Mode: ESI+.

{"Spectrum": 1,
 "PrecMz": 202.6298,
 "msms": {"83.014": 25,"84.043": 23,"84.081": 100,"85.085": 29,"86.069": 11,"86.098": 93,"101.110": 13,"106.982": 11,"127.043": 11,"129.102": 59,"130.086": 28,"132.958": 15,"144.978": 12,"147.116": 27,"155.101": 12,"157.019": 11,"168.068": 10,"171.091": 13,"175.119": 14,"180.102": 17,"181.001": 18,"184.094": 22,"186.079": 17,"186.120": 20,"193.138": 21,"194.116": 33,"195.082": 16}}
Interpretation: Not annotated. Observed at 30 s.

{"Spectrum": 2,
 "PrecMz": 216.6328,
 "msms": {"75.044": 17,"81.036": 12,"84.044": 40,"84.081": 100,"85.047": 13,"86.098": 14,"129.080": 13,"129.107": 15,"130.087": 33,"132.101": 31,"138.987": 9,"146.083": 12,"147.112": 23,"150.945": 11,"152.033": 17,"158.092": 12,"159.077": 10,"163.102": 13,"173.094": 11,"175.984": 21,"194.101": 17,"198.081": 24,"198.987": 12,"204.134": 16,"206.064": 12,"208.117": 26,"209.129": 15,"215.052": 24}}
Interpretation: Unknown. Observed at 31 s.

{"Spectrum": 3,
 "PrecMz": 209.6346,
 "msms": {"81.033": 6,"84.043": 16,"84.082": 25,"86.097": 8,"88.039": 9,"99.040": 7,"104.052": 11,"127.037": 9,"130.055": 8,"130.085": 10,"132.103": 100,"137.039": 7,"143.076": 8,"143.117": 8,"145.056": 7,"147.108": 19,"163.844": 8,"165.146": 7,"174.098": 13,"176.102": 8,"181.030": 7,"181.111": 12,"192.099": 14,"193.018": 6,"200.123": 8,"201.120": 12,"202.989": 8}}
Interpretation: No confident match or formula. Observed at 31 s.

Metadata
Source: Mus musculus
Mass spectrometer: maXis
Preparation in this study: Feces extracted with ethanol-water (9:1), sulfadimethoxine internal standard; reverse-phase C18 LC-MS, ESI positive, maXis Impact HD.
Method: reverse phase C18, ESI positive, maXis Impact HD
Material: feces
Extract: ethanol-water (9:1)
Title: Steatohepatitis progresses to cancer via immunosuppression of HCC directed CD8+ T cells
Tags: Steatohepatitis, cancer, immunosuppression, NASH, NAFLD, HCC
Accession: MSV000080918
